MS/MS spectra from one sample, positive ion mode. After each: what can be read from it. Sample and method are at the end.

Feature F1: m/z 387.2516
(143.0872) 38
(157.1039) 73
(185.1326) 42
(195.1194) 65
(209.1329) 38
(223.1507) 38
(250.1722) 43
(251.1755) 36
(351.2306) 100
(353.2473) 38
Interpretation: C24H35O4+; most likely C24H34O4 as [M+H]+. No structure assigned. Some main peaks are unassigned, so the spectrum may be mixed. RT 252 s.

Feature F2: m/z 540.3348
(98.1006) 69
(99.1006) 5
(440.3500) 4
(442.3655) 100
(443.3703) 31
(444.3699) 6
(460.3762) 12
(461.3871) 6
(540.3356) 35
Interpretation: Best ion formula, uncertain: C29H50NO6S+. RT 248 s.
Peaks: 440.3500 C29H46NO2+ (loss of H4O4S) | 442.3655 C29H48NO2+ (loss of H2O4S) | 460.3762 C29H50NO3+ (loss of SO3) | 540.3356 precursor
Structure candidates for C29H49NO6S [M+H]+, most likely first: COC1CCC2(C)C(C1)CC(OS(=O)(=O)O)C1C2CCC2(C)C(C(C)CCC(=O)N3CCCC3)CCC12, p=7% | CC(CCC(=O)N1CCCCC1)C1CCC2C3C(O)CC4CC(OS(=O)(=O)O)CCC4(C)C3CCC12C (in silico), p=4% | something else, p=89%

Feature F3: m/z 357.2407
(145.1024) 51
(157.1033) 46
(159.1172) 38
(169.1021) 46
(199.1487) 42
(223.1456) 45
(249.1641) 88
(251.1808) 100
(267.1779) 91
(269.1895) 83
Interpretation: Best ion formula, uncertain: C23H33O3+. RT 247 s.
Peaks: 145.1024 C11H13+ | 159.1172 C12H15+ | 169.1021 C13H13+ | 199.1487 C15H19+ | 223.1456 C17H19+ | 251.1808 C19H23+ | 269.1895 C19H25O+ (loss of C4H8O2)
Structure candidates for C23H32O3 [M+H]+, most likely first: 16-Dehydropregnenolone acetate, CC(=O)OC1CCC2(C)C(=CCC3C2CCC2(C)C(C(C)=O)=CCC32)C1, p=25% | CC(=O)OC1CCC2(C)C(=CC=C3C2CCC2(C)C(C(C)=O)CCC32)C1, p=5% | CC(=O)OC1CCCC2=CC=C3C4CCC(C(C)=O)C4(C)CCC3C21C, p=3% | something else, p=67%

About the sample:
Source given for the study: animalia
Mass spectrometer: maXis
Preparation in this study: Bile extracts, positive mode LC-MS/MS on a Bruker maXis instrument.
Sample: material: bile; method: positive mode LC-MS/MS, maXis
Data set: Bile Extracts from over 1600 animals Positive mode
Keywords: Bile Acids, Animals, Bile Salts
